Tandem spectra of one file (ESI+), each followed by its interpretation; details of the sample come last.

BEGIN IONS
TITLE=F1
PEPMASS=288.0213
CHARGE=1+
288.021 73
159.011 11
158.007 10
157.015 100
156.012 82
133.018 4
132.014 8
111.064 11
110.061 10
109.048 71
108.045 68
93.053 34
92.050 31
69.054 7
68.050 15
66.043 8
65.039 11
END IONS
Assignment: Tentative composition C10H11ClN3O3S+. A better scan would help confirm this. Estimated probability 0.84. Eluted at 143 s.
Assigned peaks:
  m/z 65.039 C5H5+
  m/z 68.050 C4H6N+
  m/z 92.050 C6H6N+
  m/z 108.045 C6H6NO+
  m/z 110.061 C6H8NO+
  m/z 133.018 C4H6ClN2O+
  m/z 156.012 C6H6NO2S+
  m/z 159.011 C4H5N3O2S+•
  m/z 288.021 precursor

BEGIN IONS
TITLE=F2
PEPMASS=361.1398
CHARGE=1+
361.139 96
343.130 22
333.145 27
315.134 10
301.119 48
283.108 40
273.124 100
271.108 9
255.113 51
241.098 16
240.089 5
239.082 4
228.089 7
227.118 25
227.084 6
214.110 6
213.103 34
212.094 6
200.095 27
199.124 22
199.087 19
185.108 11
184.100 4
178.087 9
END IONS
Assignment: Precursor loses C6H10O5 to 199.087, C6H8O6 to 185.108. Tentative formulas, best first: C18H21N2O6+, score 0.90. The first would be C18H20N2O6 as [M+H]+. If C18H21N2O6+: peaks explained: 343.130 C18H19N2O5+, 333.145 C17H21N2O5+, 315.134 C17H19N2O4+, 301.119 C16H17N2O4+, 283.108 C16H15N2O3+, 273.124 C15H17N2O3+, 271.108 C15H15N2O3+, 255.113 C15H15N2O2+, 241.098 C14H13N2O2+, 239.082 C14H11N2O2+, 227.118 C14H15N2O+, 227.084 C13H11N2O2+, 213.103 C13H13N2O+, 212.094 C10H14NO4+, 199.124 C13H15N2+, 199.087 C12H11N2O+, 185.108 C12H13N2+, 178.087 C10H12NO2+. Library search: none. Eluted at 144 s.

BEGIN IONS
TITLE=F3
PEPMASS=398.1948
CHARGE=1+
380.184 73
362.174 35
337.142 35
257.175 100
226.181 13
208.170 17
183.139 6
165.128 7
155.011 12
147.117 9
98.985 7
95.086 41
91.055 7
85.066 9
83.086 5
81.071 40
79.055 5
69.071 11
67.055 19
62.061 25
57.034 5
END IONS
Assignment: Small ions: 147.117 C11H15+, 95.086 C7H11+, 91.055 C7H7+, 85.066 C5H9O+, 81.071 C6H9+, 79.055 C6H7+, 69.071 C5H9+, 67.055 C5H7+, 62.061 C2H8NO+. Tentative formulas, best first: C21H29NNaO5+, score 0.17. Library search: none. Eluted at 146 s.

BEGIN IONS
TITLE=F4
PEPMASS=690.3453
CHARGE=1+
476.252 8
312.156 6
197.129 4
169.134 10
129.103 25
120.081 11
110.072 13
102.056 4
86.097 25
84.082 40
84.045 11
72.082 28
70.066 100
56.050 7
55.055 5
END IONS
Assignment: Ion C32H48N7O10+, likely [M+H]+ of C32H47N7O10; structure open. Class: Carboxylic acids and derivatives. A better scan would help confirm this. Estimated probability 0.92. Eluted at 140 s.
Possible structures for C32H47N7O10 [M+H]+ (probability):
  CC(C)C(N)C(=O)NC(CC(=O)O)C(=O)N1CCCC1C(=O)NC(C(=O)NC(CC(N)=O)C(=O)NC(Cc1ccccc1)C(=O)O)C(C)C (in silico) (14%)
  other (86%)
Assigned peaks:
  m/z 55.055 C4H7+
  m/z 56.050 C3H6N+
  m/z 70.066 C4H8N+
  m/z 72.082 C4H10N+
  m/z 84.045 C4H6NO+
  m/z 84.082 C5H10N+
  m/z 86.097 C5H12N+
  m/z 102.056 C4H8NO2+
  m/z 110.072 C5H8N3+
  m/z 120.081 C8H10N+
  m/z 129.103 C6H13N2O+
  m/z 169.134 C9H17N2O+
  m/z 197.129 C10H17N2O2+
  m/z 312.156 C14H22N3O5+

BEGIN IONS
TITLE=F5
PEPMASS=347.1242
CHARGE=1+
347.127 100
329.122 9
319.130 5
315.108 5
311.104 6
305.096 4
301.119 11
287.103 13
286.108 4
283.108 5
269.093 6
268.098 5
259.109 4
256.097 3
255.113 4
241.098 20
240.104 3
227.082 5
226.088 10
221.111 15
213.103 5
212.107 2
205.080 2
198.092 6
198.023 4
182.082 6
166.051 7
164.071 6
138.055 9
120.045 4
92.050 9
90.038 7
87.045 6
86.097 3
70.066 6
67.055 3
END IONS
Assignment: Tentative composition C17H19N2O6+. A better scan would help confirm this. Estimated probability 0.69. Eluted at 137 s.
Assigned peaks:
  m/z 67.055 C5H7+
  m/z 70.066 C4H8N+
  m/z 86.097 C5H12N+
  m/z 87.045 C4H7O2+
  m/z 92.050 C6H6N+
  m/z 120.045 C7H6NO+
  m/z 138.055 C7H8NO2+
  m/z 164.071 C9H10NO2+
  m/z 166.051 C8H8NO3+
  m/z 182.082 C9H12NO3+
  m/z 198.092 C13H12NO+
  m/z 212.107 C14H14NO+
  m/z 213.103 C13H13N2O+
  m/z 226.088 C14H12NO2+
  m/z 227.082 C13H11N2O2+
  m/z 240.104 C15H14NO2+
  m/z 241.098 C14H13N2O2+
  m/z 255.113 C15H15N2O2+ loss of C2H4O4
  m/z 256.097 C15H14NO3+ loss of C2H5NO3
  m/z 259.109 C14H15N2O3+ loss of C3H4O3
  m/z 268.098 C16H14NO3+ loss of CH5NO3
  m/z 269.093 C15H13N2O3+ loss of C2H6O3
  m/z 283.108 C13H17NO6+•
  m/z 286.108 C16H16NO4+ loss of CH3NO2
  m/z 287.103 C15H15N2O4+ loss of C2H4O2
  m/z 301.119 C16H17N2O4+ loss of CH2O2
  m/z 311.104 C17H15N2O4+ loss of 2 H2O
  m/z 319.130 C16H19N2O5+ loss of CO
  m/z 347.127 precursor

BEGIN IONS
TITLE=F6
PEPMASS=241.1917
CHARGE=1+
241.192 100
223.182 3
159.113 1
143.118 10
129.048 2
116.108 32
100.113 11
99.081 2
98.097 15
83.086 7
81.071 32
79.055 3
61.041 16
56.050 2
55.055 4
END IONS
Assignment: [M+H]+ of C13H24N2O2; best candidate, uncertain: 1-cyclohexyl-3-(4-hydroxycyclohexyl)urea, O=C(NC1CCCCC1)NC1CCC(O)CC1. Estimated probability 0.64. Eluted at 147 s.
Possible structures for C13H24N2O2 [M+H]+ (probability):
  1-cyclohexyl-3-(4-hydroxycyclohexyl)urea, O=C(NC1CCCCC1)NC1CCC(O)CC1 (64%)
  other (36%)
Assigned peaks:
  m/z 55.055 C4H7+
  m/z 56.050 C3H6N+
  m/z 79.055 C6H7+
  m/z 81.071 C6H9+
  m/z 83.086 C6H11+
  m/z 98.097 C6H12N+
  m/z 99.081 C6H11O+
  m/z 100.113 C6H14N+
  m/z 116.108 C6H14NO+
  m/z 143.118 C7H15N2O+ loss of C6H10O
  m/z 159.113 C7H15N2O2+ loss of C6H10
  m/z 223.182 C13H23N2O+ loss of H2O
  m/z 241.192 precursor

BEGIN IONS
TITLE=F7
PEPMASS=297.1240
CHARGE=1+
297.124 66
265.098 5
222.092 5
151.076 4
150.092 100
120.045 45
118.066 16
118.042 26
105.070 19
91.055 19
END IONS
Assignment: Ion C17H17N2O3+, likely [M+H]+ of C17H16N2O3; structure open. Estimated probability 0.85. Eluted at 147 s.
Assigned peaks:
  m/z 91.055 C7H7+
  m/z 105.070 C8H9+
  m/z 118.042 C8H6O+•
  m/z 118.066 C8H8N+
  m/z 120.045 C7H6NO+
  m/z 150.092 C9H12NO+
  m/z 151.076 C9H11O2+
  m/z 222.092 C15H12NO+ loss of C2H5NO2
  m/z 265.098 C16H13N2O2+ loss of CH4O
  m/z 297.124 precursor

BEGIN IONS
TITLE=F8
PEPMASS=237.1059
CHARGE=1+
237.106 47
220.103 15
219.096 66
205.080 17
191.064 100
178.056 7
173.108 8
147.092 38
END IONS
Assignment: Tentative composition C12H17N2OS+. This ion alone may not settle the call. Estimated probability 0.66. Eluted at 143 s.
Assigned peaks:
  m/z 147.092 C9H11N2+ loss of C3H6OS
  m/z 173.108 C11H13N2+ loss of CH4OS
  m/z 191.064 C10H11N2S+ loss of C2H6O
  m/z 205.080 C11H13N2S+ loss of CH4O
  m/z 219.096 C12H15N2S+ loss of H2O
  m/z 220.103 C12H16N2S+•
  m/z 237.106 precursor

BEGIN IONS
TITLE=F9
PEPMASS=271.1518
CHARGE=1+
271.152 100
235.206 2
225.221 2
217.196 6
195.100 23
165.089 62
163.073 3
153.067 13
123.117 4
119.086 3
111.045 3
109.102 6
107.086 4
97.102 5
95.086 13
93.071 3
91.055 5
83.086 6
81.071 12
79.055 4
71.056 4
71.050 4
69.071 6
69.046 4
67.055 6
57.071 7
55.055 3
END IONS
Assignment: Small ions: 109.102 C8H13+, 107.086 C8H11+, 97.102 C7H13+, 95.086 C7H11+, 93.071 C7H9+, 91.055 C7H7+, 83.086 C6H11+, 81.071 C6H9+, 79.055 C6H7+, 71.050 C4H7O+, 69.071 C5H9+, 69.046 C3H5N2+, 67.055 C5H7+, 57.071 C4H9+. Tentative formulas, best first: C10H19N6O3+, score 0.08. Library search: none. Eluted at 142 s.

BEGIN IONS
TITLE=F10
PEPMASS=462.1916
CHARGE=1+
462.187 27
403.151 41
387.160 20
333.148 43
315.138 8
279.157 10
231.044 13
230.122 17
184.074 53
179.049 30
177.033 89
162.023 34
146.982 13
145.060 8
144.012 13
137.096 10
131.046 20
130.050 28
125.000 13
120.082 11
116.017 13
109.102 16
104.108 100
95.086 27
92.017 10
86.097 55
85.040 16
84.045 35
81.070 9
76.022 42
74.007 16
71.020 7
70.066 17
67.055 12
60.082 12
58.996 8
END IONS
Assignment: Small ions: 130.050 C5H8NO3+, 120.082 C8H10N+, 109.102 C8H13+, 104.108 C5H14NO+, 95.086 C7H11+, 86.097 C5H12N+, 85.040 C3H5N2O+, 84.045 C4H6NO+, 81.070 C6H9+, 70.066 C4H8N+, 67.055 C5H7+, 60.082 C3H10N+. Commonly read as 104.108 (choline), 84.045 (glutamate or glutamine fragment), 70.066 (proline immonium), though other structures fit. Tentative formulas, best first: C19H32N3O8S+, score 0.14. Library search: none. Eluted at 145 s.

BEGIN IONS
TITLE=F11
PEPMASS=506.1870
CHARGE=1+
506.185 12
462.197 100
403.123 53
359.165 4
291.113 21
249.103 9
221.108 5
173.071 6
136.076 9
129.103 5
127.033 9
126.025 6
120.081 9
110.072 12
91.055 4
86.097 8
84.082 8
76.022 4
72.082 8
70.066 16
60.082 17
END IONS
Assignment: Small ions: 120.081 C8H10N+, 110.072 C5H8N3+, 86.097 C5H12N+, 84.082 C5H10N+, 72.082 C4H10N+, 70.066 C4H8N+, 60.082 C3H10N+. Commonly read as 70.066 (proline immonium), though other structures fit. No confident formula. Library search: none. Eluted at 140 s.

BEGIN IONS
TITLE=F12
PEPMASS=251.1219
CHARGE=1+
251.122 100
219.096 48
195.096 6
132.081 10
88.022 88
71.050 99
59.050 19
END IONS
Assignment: Small ions: 132.081 C9H10N+, 71.050 C4H7O+, 59.050 C3H7O+. Tentative formulas, best first: C13H19N2OS+, score 0.47. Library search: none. Eluted at 143 s.

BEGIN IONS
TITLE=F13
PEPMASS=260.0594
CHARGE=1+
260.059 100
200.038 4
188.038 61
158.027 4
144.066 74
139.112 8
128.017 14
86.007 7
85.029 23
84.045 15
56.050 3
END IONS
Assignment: Precursor loses C5H8O4 to 128.017. Tentative formulas, best first: C10H14NO5S+, score 0.58. The first would be C10H13NO5S as [M+H]+. If C10H14NO5S+: peaks explained: 200.038 C8H10NO3S+, 188.038 C7H10NO3S+, 158.027 C6H8NO2S+, 144.066 C6H10NO3+, 128.017 C5H6NOS+, 86.007 C3H4NS+, 85.029 C4H5O2+, 84.045 C4H6NO+, 56.050 C3H6N+. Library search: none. Eluted at 138 s.

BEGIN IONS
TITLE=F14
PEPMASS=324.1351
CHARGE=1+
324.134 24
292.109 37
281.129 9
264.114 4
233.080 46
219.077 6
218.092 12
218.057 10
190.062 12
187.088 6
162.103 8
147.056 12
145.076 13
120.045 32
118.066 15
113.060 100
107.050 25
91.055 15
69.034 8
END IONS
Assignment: Composition C18H18N3O3+; not identified further. A better scan would help confirm this. Estimated probability 0.91. Eluted at 146 s.
Assigned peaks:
  m/z 69.034 C4H5O+
  m/z 91.055 C7H7+
  m/z 107.050 C7H7O+
  m/z 113.060 C6H9O2+
  m/z 118.066 C8H8N+
  m/z 120.045 C7H6NO+
  m/z 145.076 C9H9N2+
  m/z 147.056 C8H7N2O+
  m/z 162.103 C9H12N3+
  m/z 187.088 C11H11N2O+
  m/z 190.062 C9H8N3O2+
  m/z 218.057 C10H8N3O3+
  m/z 219.077 C11H11N2O3+
  m/z 233.080 C11H11N3O3+•
  m/z 264.114 C16H14N3O+ loss of C2H4O2
  m/z 292.109 C17H14N3O2+ loss of CH4O
  m/z 324.134 precursor

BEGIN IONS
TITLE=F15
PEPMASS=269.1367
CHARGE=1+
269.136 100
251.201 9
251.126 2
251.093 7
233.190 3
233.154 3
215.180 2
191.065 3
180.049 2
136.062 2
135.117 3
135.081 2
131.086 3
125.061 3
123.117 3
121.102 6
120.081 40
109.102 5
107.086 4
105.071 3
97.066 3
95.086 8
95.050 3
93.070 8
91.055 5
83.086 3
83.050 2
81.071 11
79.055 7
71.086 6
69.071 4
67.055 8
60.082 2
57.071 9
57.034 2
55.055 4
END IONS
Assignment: Small ions: 131.086 C10H11+, 123.117 C9H15+, 120.081 C8H10N+, 109.102 C8H13+, 107.086 C8H11+, 105.071 C8H9+, 97.066 C6H9O+, 95.086 C7H11+, 93.070 C7H9+, 91.055 C7H7+, 83.086 C6H11+, 83.050 C5H7O+, 81.071 C6H9+, 79.055 C6H7+, 71.086 C5H11+, 69.071 C5H9+, 67.055 C5H7+, 60.082 C3H10N+, 57.071 C4H9+, 57.034 C3H5O+, 55.055 C4H7+. Commonly read as 120.081 (phenylalanine immonium), though other structures fit. No confident formula. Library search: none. Eluted at 147 s.

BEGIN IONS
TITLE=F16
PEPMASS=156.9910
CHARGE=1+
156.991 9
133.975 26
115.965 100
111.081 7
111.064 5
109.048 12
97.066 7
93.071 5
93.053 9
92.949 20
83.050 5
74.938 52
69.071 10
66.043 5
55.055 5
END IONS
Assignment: Reads as inorganic or metal-containing ion. Estimated probability 0.80. Eluted at 145 s.

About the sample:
Source: Mus musculus
Instrument: Q Exactive Plus
Preparation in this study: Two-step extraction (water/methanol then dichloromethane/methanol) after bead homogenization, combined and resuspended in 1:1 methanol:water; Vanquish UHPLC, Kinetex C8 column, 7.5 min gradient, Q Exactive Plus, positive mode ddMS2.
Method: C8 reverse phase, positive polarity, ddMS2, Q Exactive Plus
Treatment: uninfected control
Extract: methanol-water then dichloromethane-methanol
Health: healthy
Material: lung tissue
Title: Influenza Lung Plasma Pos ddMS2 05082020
